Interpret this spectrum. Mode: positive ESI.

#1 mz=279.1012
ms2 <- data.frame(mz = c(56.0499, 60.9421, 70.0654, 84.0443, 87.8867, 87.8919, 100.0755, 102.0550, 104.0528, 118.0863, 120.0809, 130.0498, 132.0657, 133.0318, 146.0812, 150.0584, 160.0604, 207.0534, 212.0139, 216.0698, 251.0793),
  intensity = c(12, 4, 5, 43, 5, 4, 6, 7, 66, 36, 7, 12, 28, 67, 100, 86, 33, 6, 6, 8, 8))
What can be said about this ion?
[M+H]+ of C10H18N2O5S; probably gamma-Glutamylmethionine, CSCCC(NC(=O)CCC(N)C(=O)O)C(=O)O or a near isomer. Class: Carboxylic acids and derivatives. Confidence 0.85. Observed at 30 s.
Possible structures for C10H18N2O5S [M+H]+ (probability): 33% gamma-Glutamylmethionine, CSCCC(NC(=O)CCC(N)C(=O)O)C(=O)O | 67% not listed
Annotated peaks: 56.0499 = C3H6N+ | 70.0654 = C4H8N+ | 84.0443 = C4H6NO+ | 100.0755 = C5H10NO+ | 102.0550 = C4H8NO2+ | 104.0528 = C4H10NS+ | 118.0863 = C5H12NO2+ | 120.0809 = C8H10N+ | 130.0498 = C5H8NO3+ | 132.0657 = C5H10NO3+ | 133.0318 = C5H9O2S+ | 146.0812 = C6H12NO3+ | 150.0584 = C5H12NO2S+ | 160.0604 = C6H10NO4+

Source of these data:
Organism: Homo sapiens
MS platform: Q Exactive
Study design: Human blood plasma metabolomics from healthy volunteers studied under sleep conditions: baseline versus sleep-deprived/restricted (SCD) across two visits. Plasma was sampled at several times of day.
Material: blood plasma
Method: C18 positive mode Q Exactive
Clinical group: sleep deprivation
Time: Visit1
Extract: methanol-water (4:1)
Sampling clock time: 11:15
Project: ONR Primary - Human-Plasma
Keywords: GNPS, metabolomics, sleep, humans
MassIVE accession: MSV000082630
